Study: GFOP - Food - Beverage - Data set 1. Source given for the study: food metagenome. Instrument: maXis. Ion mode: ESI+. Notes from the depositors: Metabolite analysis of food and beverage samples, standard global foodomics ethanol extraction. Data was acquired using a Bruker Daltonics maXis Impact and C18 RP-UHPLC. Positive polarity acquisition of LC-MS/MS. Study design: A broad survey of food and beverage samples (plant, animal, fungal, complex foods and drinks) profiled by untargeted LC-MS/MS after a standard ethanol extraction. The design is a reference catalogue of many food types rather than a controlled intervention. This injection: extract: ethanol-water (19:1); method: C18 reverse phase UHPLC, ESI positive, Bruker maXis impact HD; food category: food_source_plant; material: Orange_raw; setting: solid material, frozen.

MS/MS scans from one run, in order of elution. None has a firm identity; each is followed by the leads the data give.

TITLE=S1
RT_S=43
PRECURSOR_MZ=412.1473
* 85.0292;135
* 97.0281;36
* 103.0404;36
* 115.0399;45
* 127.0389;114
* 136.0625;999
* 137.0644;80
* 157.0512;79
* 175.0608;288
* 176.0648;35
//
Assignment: Ion formula probably C16H22N5O8+. Confidence 0.59.
Peak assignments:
85.0292 C4H5O2+
115.0399 C5H7O3+
127.0389 C6H7O3+
136.0625 C5H6N5+
157.0512 C8H5N4+
175.0608 C7H11O5+

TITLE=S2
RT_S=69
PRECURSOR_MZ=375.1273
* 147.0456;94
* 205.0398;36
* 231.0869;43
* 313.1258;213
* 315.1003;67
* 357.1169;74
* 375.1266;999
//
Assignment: Ion C14H24NaO10+, likely [M+Na]+ of C14H24O10; structure open. Another ion of the same compound would help confirm this. Confidence 0.80.
Peak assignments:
231.0869 C10H15O6+
313.1258 C13H22NaO7+
357.1169 C14H22NaO9+
375.1266 C14H24NaO10+ (precursor)

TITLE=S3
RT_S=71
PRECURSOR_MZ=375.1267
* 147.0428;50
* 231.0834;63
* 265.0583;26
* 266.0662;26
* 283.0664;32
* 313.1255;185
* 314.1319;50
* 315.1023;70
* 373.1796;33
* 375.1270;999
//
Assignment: Ion C14H24NaO10+, likely [M+Na]+ of C14H24O10; structure open. Another ion of the same compound would help confirm this. Confidence 0.83.
Peak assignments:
147.0428 C7H8NaO2+
231.0834 C8H16NaO6+
283.0664 C9H15O10+
313.1255 C13H22NaO7+
375.1270 C14H24NaO10+ (precursor)

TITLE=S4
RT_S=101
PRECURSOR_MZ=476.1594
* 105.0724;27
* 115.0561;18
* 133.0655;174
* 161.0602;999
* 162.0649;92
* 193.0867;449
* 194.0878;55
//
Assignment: Ion formula probably C20H30NO10S+. Confidence 0.69.
Peak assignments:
133.0655 C9H9O+
161.0602 C10H9O2+
193.0867 C11H13O3+

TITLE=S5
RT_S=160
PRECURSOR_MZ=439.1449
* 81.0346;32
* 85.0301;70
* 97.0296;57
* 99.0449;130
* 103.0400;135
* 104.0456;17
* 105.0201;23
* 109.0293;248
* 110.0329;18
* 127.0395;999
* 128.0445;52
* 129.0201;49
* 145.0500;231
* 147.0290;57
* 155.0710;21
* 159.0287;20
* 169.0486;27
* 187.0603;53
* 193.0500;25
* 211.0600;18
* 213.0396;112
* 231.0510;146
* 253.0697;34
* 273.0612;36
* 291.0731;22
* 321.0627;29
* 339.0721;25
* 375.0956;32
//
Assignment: Ion C17H27O13+, likely [M+H]+ of C17H26O13; structure open. Confidence 0.82.
Peak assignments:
97.0296 C5H5O2+
99.0449 C5H7O2+
103.0400 C4H7O3+
109.0293 C6H5O2+
127.0395 C6H7O3+
145.0500 C6H9O4+
147.0290 C5H7O5+
187.0603 C8H11O5+
213.0396 C9H9O6+
231.0510 C9H11O7+

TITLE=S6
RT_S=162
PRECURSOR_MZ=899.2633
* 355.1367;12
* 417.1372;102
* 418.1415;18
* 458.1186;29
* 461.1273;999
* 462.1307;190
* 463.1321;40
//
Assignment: Ion C34H52NaO26+, likely [2M+Na]+ of C17H26O13; structure open. Another ion of the same compound would help confirm this. Confidence 0.84.
Peak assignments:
417.1372 C16H26NaO11+

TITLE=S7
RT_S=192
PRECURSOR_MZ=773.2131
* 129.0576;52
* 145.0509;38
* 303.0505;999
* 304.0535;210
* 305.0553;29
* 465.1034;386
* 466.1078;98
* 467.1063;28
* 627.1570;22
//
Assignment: Tentatively CC1OC(OCC2OC(Oc3cc(O)c4c(=O)c(OC5OC(CO)C(O)C(O)C5O)c(-c5ccc(O)c(O)c5)oc4c3)C(O)C(O)C2O)C(O)C(O)C1O or a related isomer (C33H40O21, [M+H]+). Likely class: Flavonoids. Confidence 0.53.
Peak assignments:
303.0505 C15H11O7+
465.1034 C21H21O12+

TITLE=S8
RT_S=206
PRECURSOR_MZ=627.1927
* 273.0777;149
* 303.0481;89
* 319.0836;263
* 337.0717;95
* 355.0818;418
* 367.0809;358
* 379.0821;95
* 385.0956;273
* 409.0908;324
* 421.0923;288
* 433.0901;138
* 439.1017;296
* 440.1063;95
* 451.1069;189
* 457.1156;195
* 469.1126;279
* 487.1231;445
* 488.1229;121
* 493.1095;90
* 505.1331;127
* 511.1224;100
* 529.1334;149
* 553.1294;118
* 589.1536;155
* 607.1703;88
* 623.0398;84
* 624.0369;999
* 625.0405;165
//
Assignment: Ion formula C28H35O16+; adduct and structure open. This scan alone may not settle the call. Some main peaks are unassigned, so the spectrum may be mixed.

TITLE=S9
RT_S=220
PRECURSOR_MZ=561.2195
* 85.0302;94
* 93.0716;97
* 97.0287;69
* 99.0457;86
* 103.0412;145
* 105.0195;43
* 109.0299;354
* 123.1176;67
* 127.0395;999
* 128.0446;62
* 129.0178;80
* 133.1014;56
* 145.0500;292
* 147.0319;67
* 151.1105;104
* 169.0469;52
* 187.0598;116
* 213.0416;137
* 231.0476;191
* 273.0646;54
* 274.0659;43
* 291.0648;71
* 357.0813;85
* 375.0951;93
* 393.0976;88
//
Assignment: Low-mass fragments fit 133.1014 C10H13+, 127.0395 C6H7O3+, 123.1176 C9H15+. No formula scored well. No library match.

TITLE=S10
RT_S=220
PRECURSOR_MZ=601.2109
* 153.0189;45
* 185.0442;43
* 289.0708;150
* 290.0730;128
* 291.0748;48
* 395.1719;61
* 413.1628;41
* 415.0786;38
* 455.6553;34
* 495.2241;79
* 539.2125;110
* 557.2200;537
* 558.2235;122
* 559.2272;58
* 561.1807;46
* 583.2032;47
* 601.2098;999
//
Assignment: Neutral losses: CO2 to 557.2200. Candidate ion formulas, none certain: C34H34ClN2O6+ 0.09. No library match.

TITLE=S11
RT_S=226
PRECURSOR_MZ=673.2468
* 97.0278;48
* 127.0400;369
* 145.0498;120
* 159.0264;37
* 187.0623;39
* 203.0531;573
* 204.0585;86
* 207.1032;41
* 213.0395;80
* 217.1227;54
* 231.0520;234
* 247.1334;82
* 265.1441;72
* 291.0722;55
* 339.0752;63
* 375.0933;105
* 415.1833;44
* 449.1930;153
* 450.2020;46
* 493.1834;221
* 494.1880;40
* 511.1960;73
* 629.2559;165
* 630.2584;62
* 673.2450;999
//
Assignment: Ion C32H42NaO14+, likely [M+Na]+ of C32H42O14; structure open. Confidence 0.71.
Possible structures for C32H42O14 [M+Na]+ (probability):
39% CC1(C)OC2CC(=O)OCC23C1CC(=O)C1(C)C3CCC(C)(C(OC2OC(CO)C(O)C(O)C2O)c2ccoc2)C12OC2C(=O)O
3% Ichangin 4-glucoside, CC(C)(O)C1CC(=O)C2(C)C(CCC3(C)C(c4ccoc4)OC(=O)C4OC432)C12COC(=O)CC2OC1OC(CO)C(O)C(O)C1O
58% not listed
Peak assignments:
97.0278 C5H5O2+
127.0400 C6H7O3+
145.0498 C6H9O4+
159.0264 C4H8NaO5+
203.0531 C6H12NaO6+
207.1032 C12H15O3+
213.0395 C9H9O6+
217.1227 C14H17O2+
231.0520 C9H11O7+
247.1334 C15H19O3+
265.1441 C15H21O4+
291.0722 C11H15O9+
375.0933 C15H19O11+
415.1833 C16H31O12+
449.1930 C25H30NaO6+
493.1834 C26H30NaO8+
511.1960 C26H32NaO9+
629.2559 C31H42NaO12+
673.2450 C32H42NaO14+ (precursor)

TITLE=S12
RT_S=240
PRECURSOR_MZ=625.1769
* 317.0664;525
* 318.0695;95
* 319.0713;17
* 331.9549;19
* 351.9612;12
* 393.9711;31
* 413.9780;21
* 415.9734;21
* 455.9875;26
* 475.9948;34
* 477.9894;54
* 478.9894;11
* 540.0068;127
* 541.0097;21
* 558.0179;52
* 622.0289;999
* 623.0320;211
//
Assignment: Ion formula C28H33O16+; adduct and structure open. Some main peaks are unassigned, so the spectrum may be mixed.

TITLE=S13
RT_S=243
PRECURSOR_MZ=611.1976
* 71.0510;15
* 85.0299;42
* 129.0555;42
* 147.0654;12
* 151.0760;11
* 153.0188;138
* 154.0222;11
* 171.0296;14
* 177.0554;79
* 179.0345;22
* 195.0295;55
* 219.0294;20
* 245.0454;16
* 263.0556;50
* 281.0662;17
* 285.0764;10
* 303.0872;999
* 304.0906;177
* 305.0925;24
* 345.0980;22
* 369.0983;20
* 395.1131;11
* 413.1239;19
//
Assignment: Tentatively Hesperidin, COc1ccc(C2CC(=O)c3c(O)cc(OC4OC(COC5OC(C)C(O)C(O)C5O)C(O)C(O)C4O)cc3O2)cc1O or a related isomer (C28H34O15, [M+H]+). Likely class: Flavonoids. Confidence 0.52.
Possible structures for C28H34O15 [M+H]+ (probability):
52% Hesperidin, COc1ccc(C2CC(=O)c3c(O)cc(OC4OC(COC5OC(C)C(O)C(O)C5O)C(O)C(O)C4O)cc3O2)cc1O
15% Neohesperidin, COc1ccc(C2CC(=O)c3c(O)cc(OC4OC(CO)C(O)C(O)C4OC4OC(C)C(O)C(O)C4O)cc3O2)cc1O
33% not listed
Peak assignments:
129.0555 C6H9O3+
153.0188 C7H5O4+
177.0554 C10H9O3+
195.0295 C9H7O5+
263.0556 C13H11O6+
303.0872 C16H15O6+

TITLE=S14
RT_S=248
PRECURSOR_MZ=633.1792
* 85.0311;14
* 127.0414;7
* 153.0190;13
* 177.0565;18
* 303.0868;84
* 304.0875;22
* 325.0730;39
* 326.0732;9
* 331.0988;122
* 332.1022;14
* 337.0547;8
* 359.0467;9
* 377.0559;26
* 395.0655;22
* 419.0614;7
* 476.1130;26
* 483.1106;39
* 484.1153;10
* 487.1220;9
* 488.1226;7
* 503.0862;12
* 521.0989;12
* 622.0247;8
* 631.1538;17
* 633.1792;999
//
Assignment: Likely Neohesperidin, COc1ccc(C2CC(=O)c3c(O)cc(OC4OC(CO)C(O)C(O)C4OC4OC(C)C(O)C(O)C4O)cc3O2)cc1O or a close isomer (C28H34O15, [M+Na]+). Confidence 0.87.
Possible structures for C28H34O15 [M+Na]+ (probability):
10% Neohesperidin, COc1ccc(C2CC(=O)c3c(O)cc(OC4OC(CO)C(O)C(O)C4OC4OC(C)C(O)C(O)C4O)cc3O2)cc1O
6% Hesperidin, COc1ccc(C2CC(=O)c3c(O)cc(OC4OC(COC5OC(C)C(O)C(O)C5O)C(O)C(O)C4O)cc3O2)cc1O
6% COc1cc(C2CC(=O)c3c(O)cc(OC4OC(CO)C(O)C(O)C4OC4OC(C)C(O)C(O)C4O)cc3O2)ccc1O
6% COc1ccc(C=CC(=O)c2c(O)cc(OC3OC(CO)C(O)C(O)C3OC3OC(C)C(O)C(O)C3O)cc2O)cc1O
4% Clematin, COc1cc(C2CC(=O)c3c(O)cc(OC4OC(COC5OC(C)C(O)C(O)C5O)C(O)C(O)C4O)cc3O2)ccc1O
68% not listed
Peak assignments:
153.0190 C7H5O4+
303.0868 C16H15O6+
325.0730 C18H13O6+
331.0988 C21H15O4+
359.0467 C10H15O14+
483.1106 C19H24NaO13+
487.1220 C22H24NaO11+
633.1792 C28H34NaO15+ (precursor)

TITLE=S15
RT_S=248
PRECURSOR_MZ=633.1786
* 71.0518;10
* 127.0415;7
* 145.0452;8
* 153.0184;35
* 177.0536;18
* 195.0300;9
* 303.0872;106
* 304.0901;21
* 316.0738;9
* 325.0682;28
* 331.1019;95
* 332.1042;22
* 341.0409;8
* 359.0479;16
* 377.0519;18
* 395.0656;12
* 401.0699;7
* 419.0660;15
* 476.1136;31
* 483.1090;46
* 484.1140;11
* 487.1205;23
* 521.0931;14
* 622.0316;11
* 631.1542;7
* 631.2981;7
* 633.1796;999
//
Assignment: Likely Neohesperidin, COc1ccc(C2CC(=O)c3c(O)cc(OC4OC(CO)C(O)C(O)C4OC4OC(C)C(O)C(O)C4O)cc3O2)cc1O or a close isomer (C28H34O15, [M+Na]+). Likely class: Flavonoids. Confidence 0.87.
Possible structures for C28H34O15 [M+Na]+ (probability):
9% Neohesperidin, COc1ccc(C2CC(=O)c3c(O)cc(OC4OC(CO)C(O)C(O)C4OC4OC(C)C(O)C(O)C4O)cc3O2)cc1O
6% Hesperidin, COc1ccc(C2CC(=O)c3c(O)cc(OC4OC(COC5OC(C)C(O)C(O)C5O)C(O)C(O)C4O)cc3O2)cc1O
6% COc1cc(C2CC(=O)c3c(O)cc(OC4OC(CO)C(O)C(O)C4OC4OC(C)C(O)C(O)C4O)cc3O2)ccc1O
6% COc1ccc(C=CC(=O)c2c(O)cc(OC3OC(CO)C(O)C(O)C3OC3OC(C)C(O)C(O)C3O)cc2O)cc1O
4% Clematin, COc1cc(C2CC(=O)c3c(O)cc(OC4OC(COC5OC(C)C(O)C(O)C5O)C(O)C(O)C4O)cc3O2)ccc1O
69% not listed
Peak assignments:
153.0184 C7H5O4+
177.0536 C8H10NaO3+
195.0300 C9H7O5+
303.0872 C16H15O6+
325.0682 C16H14NaO6+
359.0479 C10H15O14+
377.0519 C17H13O10+
401.0699 C14H18NaO12+
487.1205 C22H24NaO11+
633.1796 C28H34NaO15+ (precursor)

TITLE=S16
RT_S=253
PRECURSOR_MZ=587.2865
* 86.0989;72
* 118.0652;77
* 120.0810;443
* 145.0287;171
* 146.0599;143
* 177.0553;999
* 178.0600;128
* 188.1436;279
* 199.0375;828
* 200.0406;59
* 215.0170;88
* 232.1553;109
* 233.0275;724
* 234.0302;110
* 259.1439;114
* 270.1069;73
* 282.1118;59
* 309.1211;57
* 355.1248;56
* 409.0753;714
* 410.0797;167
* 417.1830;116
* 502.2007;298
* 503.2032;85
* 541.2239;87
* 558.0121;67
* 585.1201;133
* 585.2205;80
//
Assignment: Ion C33H39N4O6+, likely [M+H]+ of C33H38N4O6; structure open. Likely class: Carboxylic acids and derivatives. This scan alone may not settle the call. Confidence 0.81.
Peak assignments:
118.0652 C8H8N+
120.0810 C8H10N+
145.0287 C9H5O2+
146.0599 C9H8NO+
177.0553 C10H9O3+
188.1436 C13H18N+
232.1553 C11H22NO4+
259.1439 C15H19N2O2+
309.1211 C13H17N4O5+
417.1830 C25H25N2O4+
502.2007 C28H28N3O6+

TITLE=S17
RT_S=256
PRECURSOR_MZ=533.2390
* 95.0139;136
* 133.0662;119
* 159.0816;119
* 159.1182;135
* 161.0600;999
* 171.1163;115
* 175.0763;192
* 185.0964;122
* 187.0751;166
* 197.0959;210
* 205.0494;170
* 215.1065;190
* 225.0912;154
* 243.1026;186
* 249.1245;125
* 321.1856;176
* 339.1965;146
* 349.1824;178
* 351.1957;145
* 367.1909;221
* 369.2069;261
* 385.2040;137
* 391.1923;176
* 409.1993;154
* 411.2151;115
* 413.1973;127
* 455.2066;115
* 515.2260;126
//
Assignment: Tentatively Nomilinic acid, CC(=O)OC(CC(=O)O)C1(C)C(C(C)(C)O)CC(=O)C2(C)C1CCC1(C)C(c3ccoc3)OC(=O)C3OC312 or a related isomer (C28H36O10, [M+H]+). Confidence 0.51.
Possible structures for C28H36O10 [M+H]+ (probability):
46% Nomilinic acid, CC(=O)OC(CC(=O)O)C1(C)C(C(C)(C)O)CC(=O)C2(C)C1CCC1(C)C(c3ccoc3)OC(=O)C3OC312
6% CC(=O)OC(C)(C)C1C(=O)CC2(C)C(CCC3(C)C(c4ccoc4)OC(=O)C4OC432)C1(C)C(O)CC(=O)O
5% CC(=O)OC1CC2C(C)(C)OC(=O)CC(O)C2(C)C2C(O)CC3(C)C(c4ccoc4)OC(=O)C4OC43C12C
43% not listed
Peak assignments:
95.0139 C5H3O2+
133.0662 C9H9O+
159.0816 C11H11O+
159.1182 C12H15+
161.0600 C10H9O2+
175.0763 C11H11O2+
185.0964 C13H13O+
187.0751 C12H11O2+
197.0959 C14H13O+
205.0494 C11H9O4+
215.1065 C14H15O2+
225.0912 C15H13O2+
243.1026 C15H15O3+
321.1856 C22H25O2+
339.1965 C22H27O3+
349.1824 C23H25O3+
351.1957 C23H27O3+
367.1909 C23H27O4+
369.2069 C23H29O4+
385.2040 C23H29O5+
391.1923 C25H27O4+
413.1973 C24H29O6+
455.2066 C26H31O7+

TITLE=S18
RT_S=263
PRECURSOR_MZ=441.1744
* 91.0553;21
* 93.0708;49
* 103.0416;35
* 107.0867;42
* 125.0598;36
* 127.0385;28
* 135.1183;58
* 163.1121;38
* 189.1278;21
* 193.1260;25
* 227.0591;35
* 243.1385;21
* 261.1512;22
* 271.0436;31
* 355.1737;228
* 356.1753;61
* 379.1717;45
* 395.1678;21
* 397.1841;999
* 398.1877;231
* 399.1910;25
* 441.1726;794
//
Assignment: Ion C19H30NaO10+, likely [M+Na]+ of C19H30O10; structure open. Confidence 0.90.
Peak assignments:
93.0708 C7H9+
107.0867 C8H11+
355.1737 C16H28NaO7+
397.1841 C18H30NaO8+
441.1726 C19H30NaO10+ (precursor)

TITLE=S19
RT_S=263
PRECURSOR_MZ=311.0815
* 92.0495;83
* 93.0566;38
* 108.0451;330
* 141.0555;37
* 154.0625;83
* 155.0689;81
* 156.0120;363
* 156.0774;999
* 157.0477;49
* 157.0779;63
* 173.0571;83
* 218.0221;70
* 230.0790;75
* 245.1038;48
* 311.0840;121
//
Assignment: [M+H]+ of C12H14N4O4S, probably Sulfadimethoxine, COc1cc(NS(=O)(=O)c2ccc(N)cc2)nc(OC)n1. Confidence 0.78.
Possible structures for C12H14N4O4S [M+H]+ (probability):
78% Sulfadimethoxine, COc1cc(NS(=O)(=O)c2ccc(N)cc2)nc(OC)n1
9% sulphamoprine, COc1cc(OC)nc(NS(=O)(=O)c2ccc(N)cc2)n1
5% Sulfadoxine, COc1ncnc(NS(=O)(=O)c2ccc(N)cc2)c1OC
8% not listed
Peak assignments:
92.0495 C6H6N+
108.0451 C6H6NO+
154.0625 C6H8N3O2+
156.0120 C6H6NO2S+
156.0774 C6H10N3O2+
173.0571 C6H9N2O4+
245.1038 C12H13N4O2+
311.0840 C12H15N4O4S+ (precursor)
